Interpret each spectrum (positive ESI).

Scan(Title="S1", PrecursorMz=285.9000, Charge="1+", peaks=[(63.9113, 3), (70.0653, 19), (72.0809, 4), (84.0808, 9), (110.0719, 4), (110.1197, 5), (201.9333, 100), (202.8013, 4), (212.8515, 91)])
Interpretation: Reads as inorganic or metal-containing ion. Confidence 0.80. tR 15 s.

Scan(Title="S2", PrecursorMz=387.0099, Charge="1+", peaks=[(70.0654, 27, "C4H8N+"), (84.0807, 22, "C5H10N+"), (112.0503, 20, "C4H6N3O+"), (134.0270, 50), (135.0299, 25), (136.0226, 29), (136.0618, 100), (137.0457, 21, "C5H5N4O+"), (174.0387, 52, "C6H8NO5+"), (288.9412, 97)])
Interpretation: Best ion formula, uncertain: C10H13KN4O8P+. Confidence 0.58. tR 20 s.

Scan(Title="S3", PrecursorMz=277.1023, Charge="1+", peaks=[(84.0444, 98, "C4H6NO+"), (102.0548, 40, "C4H8NO2+ (*CCC(N)C(=O)O)"), (130.0497, 100, "C5H8NO3+ (*C(=O)CCC(N)C(=O)O)"), (136.0615, 23), (141.0115, 16), (148.0602, 98, "C5H10NO4+ (*NC(CCC(=O)O)C(=O)O)"), (200.0849, 55), (201.0885, 13), (244.0749, 26), (277.1036, 15, "C10H17N2O7+ precursor")])
Interpretation: [M+H]+ of C10H16N2O7, probably .gamma.-Glutamyl-L-glutamic Acid, NC(CCC(=O)NC(CCC(=O)O)C(=O)O)C(=O)O. Class: Carboxylic acids and derivatives. Confidence 0.79. tR 20 s.
Candidates for C10H16N2O7 [M+H]+, with the chance of each: .gamma.-Glutamyl-L-glutamic Acid, NC(CCC(=O)NC(CCC(=O)O)C(=O)O)C(=O)O: 79%; Glu-glu, NC(CCC(=O)O)C(=O)NC(CCC(=O)O)C(=O)O: 5%; other: 16%

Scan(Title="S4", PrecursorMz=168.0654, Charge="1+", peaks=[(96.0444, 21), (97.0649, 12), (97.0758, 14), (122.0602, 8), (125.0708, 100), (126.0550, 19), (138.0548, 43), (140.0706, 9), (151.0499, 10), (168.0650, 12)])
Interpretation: Ion formula C8H10NO3+; adduct and structure open. A better scan would help confirm this. Much of the strong signal is not assigned to this ion. tR 26 s.

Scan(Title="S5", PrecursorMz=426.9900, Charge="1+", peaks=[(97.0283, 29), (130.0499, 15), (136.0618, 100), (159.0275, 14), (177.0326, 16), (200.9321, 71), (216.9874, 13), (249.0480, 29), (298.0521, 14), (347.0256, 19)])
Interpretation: Best ion formula, uncertain: C9H14N2NaO12P2+. tR 27 s.

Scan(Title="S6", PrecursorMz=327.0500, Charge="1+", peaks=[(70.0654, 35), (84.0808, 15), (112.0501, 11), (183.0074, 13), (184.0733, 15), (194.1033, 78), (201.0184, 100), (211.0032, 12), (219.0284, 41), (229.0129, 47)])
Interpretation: Low-mass fragments fit 112.0501 C4H6N3O+, 84.0808 C5H10N+, 70.0654 C4H8N+. Formula: undetermined. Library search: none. tR 30 s.

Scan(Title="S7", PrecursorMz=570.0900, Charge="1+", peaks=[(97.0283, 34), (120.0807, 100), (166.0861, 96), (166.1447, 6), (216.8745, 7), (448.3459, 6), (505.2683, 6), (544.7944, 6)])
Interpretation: Low-mass fragments fit 120.0807 C8H10N+, 97.0283 C5H5O2+. Tentative formulas, best first: C17H25NNaO19+, score 0.29. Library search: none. tR 31 s.

Scan(Title="S8", PrecursorMz=384.1780, Charge="1+", peaks=[(78.9179, 6), (104.1068, 100, "C5H14NO+"), (136.8598, 7), (165.0635, 7), (184.0730, 93, "C5H15NO4P+"), (198.1364, 7), (267.3036, 8), (283.8575, 8), (336.8318, 7), (384.1768, 13, "C15H31NO8P+ precursor")])
Interpretation: Tentatively the lipid LPC 7:1;O (C15H30NO8P, [M+H]+). A better scan would help confirm this. Confidence 0.59. tR 49 s.

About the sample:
Organism: Mus musculus
Instrument: Q Exactive
Preparation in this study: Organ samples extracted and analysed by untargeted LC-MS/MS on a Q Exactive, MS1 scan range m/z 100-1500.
Sex: female
Material: thymus
Data set: ABX 3D Mouse Plates 22-28
